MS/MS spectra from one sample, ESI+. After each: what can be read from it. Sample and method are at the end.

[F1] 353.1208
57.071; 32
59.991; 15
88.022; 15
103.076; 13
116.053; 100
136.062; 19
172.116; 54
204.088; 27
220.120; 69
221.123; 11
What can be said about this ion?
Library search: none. Formula: undetermined. Small ions: 136.062 C5H6N5+, 103.076 C5H11O2+. Elutes at 4.1 min.

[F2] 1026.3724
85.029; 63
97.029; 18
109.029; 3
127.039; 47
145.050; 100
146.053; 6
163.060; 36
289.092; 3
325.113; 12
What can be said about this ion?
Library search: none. Formula: undetermined. Small ions: 145.050 C6H9O4+, 127.039 C6H7O3+, 97.029 C5H5O2+, 85.029 C4H5O2+. Elutes at 4.3 min.

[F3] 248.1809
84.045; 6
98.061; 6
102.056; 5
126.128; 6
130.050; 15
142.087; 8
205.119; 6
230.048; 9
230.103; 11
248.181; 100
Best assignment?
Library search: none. Formula: undetermined. Small ions: 126.128 C8H16N+. Elutes at 4.2 min.

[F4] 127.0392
53.040; 11 <C4H5+ (C2H2O3 lost)>
68.050; 6
69.034; 28 <C4H5O+ (C2H2O2 lost)>
81.034; 32 <C5H5O+ (CH2O2 lost)>
97.029; 8 <C5H5O2+ (CH2O lost)>
98.985; 100
99.045; 11 <C5H7O2+ (CO lost)>
109.029; 64 <C6H5O2+ (H2O lost)>
114.055; 15
127.039; 35 <precursor>
What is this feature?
Ion formula C6H7O3+; adduct and structure open. Estimated probability 1.00. Elutes at 4.3 min.

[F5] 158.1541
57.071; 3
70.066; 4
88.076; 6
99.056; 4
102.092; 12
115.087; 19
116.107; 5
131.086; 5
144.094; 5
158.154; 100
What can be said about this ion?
C9H20NO+; most likely C9H19NO as [M+H]+. No structure assigned. Elutes at 4.2 min.

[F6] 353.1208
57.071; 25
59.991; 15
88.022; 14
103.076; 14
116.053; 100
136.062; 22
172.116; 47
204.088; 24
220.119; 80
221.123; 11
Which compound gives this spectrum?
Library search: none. Formula: undetermined. Small ions: 136.062 C5H6N5+, 103.076 C5H11O2+. Elutes at 4.3 min.

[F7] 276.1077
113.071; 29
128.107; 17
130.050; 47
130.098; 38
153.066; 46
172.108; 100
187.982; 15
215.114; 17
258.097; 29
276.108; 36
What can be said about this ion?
Ion formula probably C11H18NO7+. This spectrum alone may not be enough to confirm it. Elutes at 4.3 min.

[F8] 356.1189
57.071; 9 <C4H9+>
103.076; 9 <C5H11O2+>
115.039; 25 <C5H7O3+>
116.053; 17
133.050; 8 <C5H9O4+>
143.034; 18 <C6H7O4+>
171.029; 100 <C7H7O5+ (C5H15NO6 lost)>
172.032; 8
172.116; 8
189.040; 51 <C7H9O6+ (C5H13NO5 lost)>
Which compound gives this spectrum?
C12H22NO11+; most likely C12H18O11 as [M+NH4]+. No structure assigned. Estimated probability 0.87. Elutes at 4.2 min.

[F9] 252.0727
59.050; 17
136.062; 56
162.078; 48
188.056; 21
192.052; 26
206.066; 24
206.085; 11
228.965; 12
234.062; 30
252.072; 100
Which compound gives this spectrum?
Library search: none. Formula: undetermined. Neutral losses: H2O to 234.062, C2H4O2 to 192.052, CH2O2 + H2O to 188.056. Small ions: 162.078 C7H8N5+, 136.062 C5H6N5+. Elutes at 4.5 min.

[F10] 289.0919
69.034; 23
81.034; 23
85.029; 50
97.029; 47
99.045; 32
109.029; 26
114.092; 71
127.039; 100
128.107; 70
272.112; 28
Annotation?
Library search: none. Formula: undetermined. Neutral losses: C6H10O5 to 127.039, C6H12O6 to 109.029. Small ions: 127.039 C6H7O3+, 114.092 C6H12NO+, 109.029 C6H5O2+, 99.045 C5H7O2+, 97.029 C5H5O2+. Elutes at 4.5 min.

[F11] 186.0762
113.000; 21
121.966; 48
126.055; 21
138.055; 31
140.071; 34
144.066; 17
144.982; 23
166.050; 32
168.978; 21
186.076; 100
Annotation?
Ion formula C8H12NO4+; adduct and structure open. Elutes at 4.5 min.

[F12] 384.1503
126.055; 56 <C6H8NO2+>
138.055; 100 <C7H8NO2+>
144.066; 19 <C6H10NO3+>
152.057; 17 <C4H10NO5+>
168.066; 51 <C8H10NO3+>
186.076; 48 <C8H12NO4+ (C6H14O7 lost)>
204.087; 93 <C8H14NO5+ (C6H12O6 lost)>
218.067; 38 <C8H12NO6+ (C6H14O5 lost)>
252.073; 29 <C8H14NO8+ (C6H12O3 lost)>
268.104; 16 <C9H18NO8+ (C5H8O3 lost)>
Annotation?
Tentatively Glycan Lacto-N-biose, CC(=O)NC1C(O)OC(CO)C(O)C1OC1OC(CO)C(O)C(O)C1O or a related isomer (C14H25NO11, [M+H]+). Estimated probability 0.68. Elutes at 4.3 min.

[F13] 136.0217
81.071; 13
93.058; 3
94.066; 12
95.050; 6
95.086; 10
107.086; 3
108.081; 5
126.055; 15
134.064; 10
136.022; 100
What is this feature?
Ion formula probably C7H6NS+. This spectrum alone may not be enough to confirm it. Elutes at 4.0 min.

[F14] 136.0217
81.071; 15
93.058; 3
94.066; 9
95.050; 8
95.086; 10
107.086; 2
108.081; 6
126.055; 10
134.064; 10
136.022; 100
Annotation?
Ion formula probably C7H6NS+. This spectrum alone may not be enough to confirm it. Elutes at 4.2 min.

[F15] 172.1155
57.071; 100 <C4H9+ (C5H9NS lost)>
59.991; 33 <CH2NS+ (C8H16 lost)>
89.072; 11
98.985; 7
113.072; 6
116.053; 43 <C5H10NS+ (C4H8 lost)>
130.098; 15
141.041; 9
170.097; 6
172.115; 6 <precursor>
What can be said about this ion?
Ion formula probably C9H18NS+. This spectrum alone may not be enough to confirm it. Estimated probability 0.81. Elutes at 4.4 min.
Candidates for C9H17NS [M+H]+, with the chance of each: CC(C)CCCCCN=C=S (in silico) 0.11; 1-isothiocyanato-2,4,4-trimethylpentane, CC(CN=C=S)CC(C)(C)C 0.07; 2-isothiocyanato-2,4,4-trimethylpentane, CC(C)(C)CC(C)(C)N=C=S 0.05; not listed 0.77

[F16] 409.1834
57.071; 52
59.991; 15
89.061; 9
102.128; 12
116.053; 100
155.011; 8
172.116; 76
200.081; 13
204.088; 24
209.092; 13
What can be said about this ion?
Ion formula probably C19H30NaO8+. This spectrum alone may not be enough to confirm it. Some main peaks are unassigned, so the spectrum may be mixed. Elutes at 4.1 min.

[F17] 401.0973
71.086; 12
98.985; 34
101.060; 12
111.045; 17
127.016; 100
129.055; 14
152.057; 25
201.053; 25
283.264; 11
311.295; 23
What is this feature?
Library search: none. Formula: undetermined. Small ions: 129.055 C6H9O3+, 111.045 C6H7O2+, 101.060 C5H9O2+. Elutes at 4.3 min.

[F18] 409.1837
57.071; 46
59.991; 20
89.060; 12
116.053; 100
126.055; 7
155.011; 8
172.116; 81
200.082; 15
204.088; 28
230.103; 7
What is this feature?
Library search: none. Formula: undetermined. Small ions: 126.055 C6H8NO2+, 89.060 C4H9O2+. Elutes at 4.2 min.

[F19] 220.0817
84.045; 9 <C4H6NO+ (C4H8O5 lost)>
98.061; 12 <C5H8NO+ (C3H6O5 lost)>
112.040; 9 <C5H6NO2+ (C3H8O4 lost)>
116.071; 13 <C5H10NO2+ (C3H4O4 lost)>
126.055; 13 <C6H8NO2+ (C2H6O4 lost)>
142.050; 10 <C6H8NO3+ (C2H6O3 lost)>
160.061; 100 <C6H10NO4+ (C2H4O2 lost)>
176.092; 11 <C7H14NO4+ (CO2 lost)>
198.001; 10
202.071; 44 <C8H12NO5+ (H2O lost)>
Identity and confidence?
C8H14NO6+; most likely C8H13NO6 as [M+H]+. No structure assigned. Estimated probability 0.78. Elutes at 4.5 min.
Candidates for C8H13NO6 [M+H]+, with the chance of each: CC(=O)NC1C(=O)OC(CO)C(O)C1O 0.18; not listed 0.82

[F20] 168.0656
69.034; 15 <C4H5O+ (C4H5NO2 lost)>
84.045; 11 <C4H6NO+ (C4H4O2 lost)>
98.985; 100
109.029; 26 <C6H5O2+ (C2H5NO lost)>
122.061; 13 <C7H8NO+ (CH2O2 lost)>
127.016; 21
127.039; 40 <C6H7O3+ (C2H3N lost)>
138.056; 9 <C7H8NO2+ (CH2O lost)>
150.055; 22 <C8H8NO2+ (H2O lost)>
168.066; 69 <precursor>
What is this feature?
Ion formula C8H10NO3+; adduct and structure open. Estimated probability 0.99. Elutes at 4.4 min.

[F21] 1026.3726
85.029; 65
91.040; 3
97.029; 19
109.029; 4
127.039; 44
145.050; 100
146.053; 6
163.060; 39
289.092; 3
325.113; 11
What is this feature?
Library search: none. Formula: undetermined. Small ions: 163.060 C6H11O5+, 145.050 C6H9O4+, 127.039 C6H7O3+, 97.029 C5H5O2+, 85.029 C4H5O2+. Elutes at 4.1 min.

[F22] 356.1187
57.071; 12 <C4H9+>
103.076; 11 <C5H11O2+>
115.039; 28 <C5H7O3+>
116.053; 22
133.050; 8 <C5H9O4+>
143.034; 18 <C6H7O4+>
171.029; 100 <C7H7O5+ (C5H15NO6 lost)>
172.032; 7
172.116; 10
189.040; 49 <C7H9O6+ (C5H13NO5 lost)>
Best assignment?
C12H22NO11+; most likely C12H18O11 as [M+NH4]+. No structure assigned. Estimated probability 0.87. Elutes at 4.4 min.

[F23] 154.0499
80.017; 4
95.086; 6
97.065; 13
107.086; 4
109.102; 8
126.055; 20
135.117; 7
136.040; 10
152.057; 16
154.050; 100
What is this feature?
C7H8NO3+; most likely C7H7NO3 as [M+H]+. No structure assigned. Elutes at 4.4 min.

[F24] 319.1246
130.050; 7 <C5H8NO3+ (C6H11N3O4 lost)>
134.081; 10 <C5H12NO3+ (C6H7N3O4 lost)>
167.057; 16 <C6H7N4O2+ (C5H12O5 lost)>
176.057; 27
194.067; 7
216.123; 10 <C10H18NO4+ (CHN3O3 lost)>
277.114; 46 <C9H17N4O6+ (C2H2O lost)>
283.104; 10 <C11H15N4O5+ (2 H2O lost)>
301.114; 100 <C11H17N4O6+ (H2O lost)>
302.119; 20
What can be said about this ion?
C11H19N4O7+; most likely C11H18N4O7 as [M+H]+. No structure assigned. Estimated probability 0.78. Elutes at 4.4 min.
Candidates for C11H18N4O7 [M+H]+, with the chance of each: CC(=O)Nc1c(NCC(O)C(O)C(O)CO)[nH]c(=O)[nH]c1=O (in silico) 0.11; not listed 0.89

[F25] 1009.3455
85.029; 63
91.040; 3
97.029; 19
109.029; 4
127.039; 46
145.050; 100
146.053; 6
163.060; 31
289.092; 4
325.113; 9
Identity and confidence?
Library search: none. Formula: undetermined. Small ions: 163.060 C6H11O5+, 145.050 C6H9O4+, 127.039 C6H7O3+, 97.029 C5H5O2+, 85.029 C4H5O2+. Elutes at 4.5 min.

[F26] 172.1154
57.071; 100 <C4H9+ (C5H9NS lost)>
59.991; 32 <CH2NS+ (C8H16 lost)>
72.045; 5
89.072; 9
98.985; 6
114.056; 6
116.053; 41 <C5H10NS+ (C4H8 lost)>
130.087; 7
130.098; 7
170.097; 6
Identity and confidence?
Ion formula probably C9H18NS+. This spectrum alone may not be enough to confirm it. Estimated probability 0.84. Elutes at 4.6 min.
Candidates for C9H17NS [M+H]+, with the chance of each: CC(C)CCCCCN=C=S (in silico) 0.11; 1-isothiocyanato-2,4,4-trimethylpentane, CC(CN=C=S)CC(C)(C)C 0.07; 2-isothiocyanato-2,4,4-trimethylpentane, CC(C)(C)CC(C)(C)N=C=S 0.05; not listed 0.77

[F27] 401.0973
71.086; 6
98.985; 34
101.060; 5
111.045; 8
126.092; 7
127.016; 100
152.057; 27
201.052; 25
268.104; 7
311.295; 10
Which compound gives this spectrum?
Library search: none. Formula: undetermined. Small ions: 126.092 C7H12NO+, 111.045 C6H7O2+, 101.060 C5H9O2+. Elutes at 4.1 min.

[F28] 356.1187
57.071; 11 <C4H9+>
103.076; 10 <C5H11O2+>
115.039; 24 <C5H7O3+>
116.053; 19
133.050; 9 <C5H9O4+>
143.034; 16 <C6H7O4+>
171.029; 100 <C7H7O5+ (C5H15NO6 lost)>
172.032; 8
172.116; 8
189.040; 44 <C7H9O6+ (C5H13NO5 lost)>
What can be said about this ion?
C12H22NO11+; most likely C12H18O11 as [M+NH4]+. No structure assigned. Estimated probability 0.87. Elutes at 4.0 min.

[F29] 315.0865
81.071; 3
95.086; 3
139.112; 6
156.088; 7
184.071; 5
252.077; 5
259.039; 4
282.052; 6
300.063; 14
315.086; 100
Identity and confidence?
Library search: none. Formula: undetermined. Small ions: 95.086 C7H11+, 81.071 C6H9+. Elutes at 4.2 min.

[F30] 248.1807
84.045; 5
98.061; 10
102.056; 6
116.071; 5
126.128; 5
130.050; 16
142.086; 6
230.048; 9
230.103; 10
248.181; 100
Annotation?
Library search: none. Formula: undetermined. Small ions: 126.128 C8H16N+. Elutes at 4.3 min.

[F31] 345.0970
214.083; 4
330.074; 47 <C17H14O7+•>
331.077; 9
345.097; 100 <precursor>
Which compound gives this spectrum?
Likely Eupatilin, COc1ccc(-c2cc(=O)c3c(O)c(OC)c(O)cc3o2)cc1OC or a close isomer (C18H16O7, [M+H]+). Class: Flavonoids. Estimated probability 0.77. Elutes at 4.1 min.
Candidates for C18H16O7 [M+H]+, with the chance of each: Eupatilin, COc1ccc(-c2cc(=O)c3c(O)c(OC)c(O)cc3o2)cc1OC 0.25; Cirsilineol, COc1cc(-c2cc(=O)c3c(O)c(OC)c(OC)cc3o2)ccc1O 0.04; not listed 0.71

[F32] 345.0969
214.082; 2
329.064; 1
330.073; 47 <C17H14O7+•>
331.077; 9
345.097; 100 <precursor>
Best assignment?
Likely Eupatilin, COc1ccc(-c2cc(=O)c3c(O)c(OC)c(O)cc3o2)cc1OC or a close isomer (C18H16O7, [M+H]+). Class: Flavonoids. Estimated probability 0.77. Elutes at 4.5 min.
Candidates for C18H16O7 [M+H]+, with the chance of each: Eupatilin, COc1ccc(-c2cc(=O)c3c(O)c(OC)c(O)cc3o2)cc1OC 0.25; Cirsilineol, COc1cc(-c2cc(=O)c3c(O)c(OC)c(OC)cc3o2)ccc1O 0.04; not listed 0.71

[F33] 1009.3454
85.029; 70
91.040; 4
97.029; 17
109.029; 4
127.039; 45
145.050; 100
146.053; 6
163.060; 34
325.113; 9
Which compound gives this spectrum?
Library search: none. Formula: undetermined. Small ions: 163.060 C6H11O5+, 145.050 C6H9O4+, 127.039 C6H7O3+, 97.029 C5H5O2+, 85.029 C4H5O2+. Elutes at 4.1 min.

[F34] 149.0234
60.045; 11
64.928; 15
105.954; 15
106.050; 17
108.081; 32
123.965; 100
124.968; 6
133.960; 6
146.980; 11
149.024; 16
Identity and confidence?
Ion formula probably C8H5O3+. Possibly formed in the source. Some main peaks are unassigned, so the spectrum may be mixed. Elutes at 4.1 min.

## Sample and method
Sample origin: Streptomyces nojiriensis
Instrument: Q Exactive HF
Preparation in this study: Culture extract analysed by LC-MS/MS on a Q Exactive HF; HPLC with UV detection at 310 and 420 nm; molecular networking on GNPS.
Run details: strain: JCM 3382; genome: CP071139; material: culture extract; genotype: wild type
Project: LC-MS/MS analaysis of Streptomyces nojiriensis JCM 3382 for secondary metabolite screening
